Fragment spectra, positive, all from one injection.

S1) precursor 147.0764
strong (>30%): 84.0452 [C4H6NO+ (loss of CH5NO2)]
medium (5-30%): 61.0135 74.0254 84.0807 87.0256 95.0503 102.0543 [C4H8NO2+ (loss of CH3NO)] 130.0495 [C5H8NO3+ (loss of NH3)]
Assignment: [M+H]+ of C5H10N2O3, probably Glutamine, NC(=O)CCC(N)C(=O)O. Likely class: Carboxylic acids and derivatives. A better scan would help confirm this. Estimated probability 0.82. Retention 17 s.
Possible structures for C5H10N2O3 [M+H]+ (probability): Glutamine, NC(=O)CCC(N)C(=O)O 0.82 | none of these 0.18

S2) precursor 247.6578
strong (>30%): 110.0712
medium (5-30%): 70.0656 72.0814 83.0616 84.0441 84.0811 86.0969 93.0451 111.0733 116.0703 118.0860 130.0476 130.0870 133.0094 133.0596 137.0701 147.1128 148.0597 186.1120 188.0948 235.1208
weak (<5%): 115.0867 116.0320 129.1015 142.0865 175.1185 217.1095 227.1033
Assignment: No annotation. Retention 20 s.

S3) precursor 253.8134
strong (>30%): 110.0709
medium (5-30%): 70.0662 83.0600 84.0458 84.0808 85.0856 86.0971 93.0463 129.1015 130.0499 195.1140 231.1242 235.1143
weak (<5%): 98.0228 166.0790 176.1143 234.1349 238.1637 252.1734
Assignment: Not annotated. Retention 20 s.

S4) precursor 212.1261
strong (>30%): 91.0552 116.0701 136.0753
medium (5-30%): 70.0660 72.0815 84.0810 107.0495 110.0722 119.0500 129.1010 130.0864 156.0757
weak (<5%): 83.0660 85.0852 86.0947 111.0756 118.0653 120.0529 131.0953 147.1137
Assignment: By mass alone: 136.0753 C8H10NO+, 130.0864 C6H12NO2+, 116.0701 C5H10NO2+, 84.0810 C5H10N+. Retention 27 s.

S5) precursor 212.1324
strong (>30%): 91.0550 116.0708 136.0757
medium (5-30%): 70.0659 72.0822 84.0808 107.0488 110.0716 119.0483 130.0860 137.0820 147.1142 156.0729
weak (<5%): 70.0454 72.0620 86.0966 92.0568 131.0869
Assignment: Not annotated. Retention 28 s.

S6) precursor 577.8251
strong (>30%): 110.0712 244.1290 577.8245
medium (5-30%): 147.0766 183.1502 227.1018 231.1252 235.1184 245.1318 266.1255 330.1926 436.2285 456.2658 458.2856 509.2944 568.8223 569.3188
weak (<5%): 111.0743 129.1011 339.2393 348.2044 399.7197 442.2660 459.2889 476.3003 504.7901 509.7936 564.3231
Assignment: By mass alone: 147.0766 C5H11N2O3+, 110.0712 C5H8N3+. Retention 52 s.

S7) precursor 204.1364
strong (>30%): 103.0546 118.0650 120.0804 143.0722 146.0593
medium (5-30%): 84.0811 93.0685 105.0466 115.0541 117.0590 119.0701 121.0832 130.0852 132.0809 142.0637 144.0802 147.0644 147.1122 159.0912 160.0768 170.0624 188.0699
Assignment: By mass alone: 159.0912 C10H11N2+, 144.0802 C10H10N+, 132.0809 C9H10N+, 120.0804 C8H10N+, 118.0650 C8H8N+, 115.0541 C9H7+, 84.0811 C5H10N+. Retention 60 s.

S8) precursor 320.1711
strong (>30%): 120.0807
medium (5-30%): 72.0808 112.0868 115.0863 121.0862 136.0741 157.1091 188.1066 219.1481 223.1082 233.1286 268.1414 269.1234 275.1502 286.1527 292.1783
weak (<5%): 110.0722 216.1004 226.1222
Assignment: By mass alone: 120.0807 C8H10N+, 115.0863 C5H11N2O+, 112.0868 C5H10N3+, 72.0808 C4H10N+. Formula candidates: C14H26NO7+ (38% of fragment height). Retention 93 s.

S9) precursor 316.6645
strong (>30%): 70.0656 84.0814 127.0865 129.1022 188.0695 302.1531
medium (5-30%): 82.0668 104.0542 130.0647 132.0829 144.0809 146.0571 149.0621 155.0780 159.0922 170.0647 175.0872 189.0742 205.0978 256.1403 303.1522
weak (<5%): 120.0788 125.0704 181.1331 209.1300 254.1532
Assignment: By mass alone: 70.0656 C4H8N+. Retention 205 s.

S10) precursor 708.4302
strong (>30%): 213.1230 [C10H17N2O3+] 298.1768 397.2446 [C19H33N4O5+] 496.3132 [C24H42N5O6+]
medium (5-30%): 169.1335 [C9H17N2O+] 171.1123 [C8H15N2O2+] 197.1264 [C8H15N5O+•] 199.1077 [C9H15N2O3+] 214.1284 280.1688 [C19H22NO+] 296.1989 299.1762 [C18H23N2O2+] 300.1865 312.1913 [C15H26N3O4+] 369.2485 379.2349 [C19H31N4O4+] 395.2674 398.2458 468.3197 469.3241 478.3035 497.3146 498.3179 708.4304 [C34H58N7O9+ (precursor)]
weak (<5%): 171.1511 297.2029 399.2488 593.3621
Assignment: Likely CC(C)C(NC(=O)C(NC(=O)C1CCCN1C(=O)C(N)C(C)O)C(C)C)C(=O)NC(C(=O)N1CCCC1C(=O)N1CCCC1C(=O)O)C(C)C or a close isomer (C34H57N7O9, [M+H]+). Likely class: Polypeptides. Estimated probability 0.79. Retention 221 s.
Possible structures for C34H57N7O9 [M+H]+ (probability): CC(C)C(NC(=O)C(NC(=O)C1CCCN1C(=O)C(N)C(C)O)C(C)C)C(=O)NC(C(=O)N1CCCC1C(=O)N1CCCC1C(=O)O)C(C)C 0.79 | none of these 0.21

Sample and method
Source given for the study: food metagenome
Instrument: maXis
Study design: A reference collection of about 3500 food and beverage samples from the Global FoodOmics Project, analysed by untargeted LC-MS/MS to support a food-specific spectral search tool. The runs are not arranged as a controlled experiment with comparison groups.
Extract: ethanol
Method: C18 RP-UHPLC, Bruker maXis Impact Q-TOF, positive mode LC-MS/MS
Material: food and beverage
Project: Global Foodomics dataset 3500
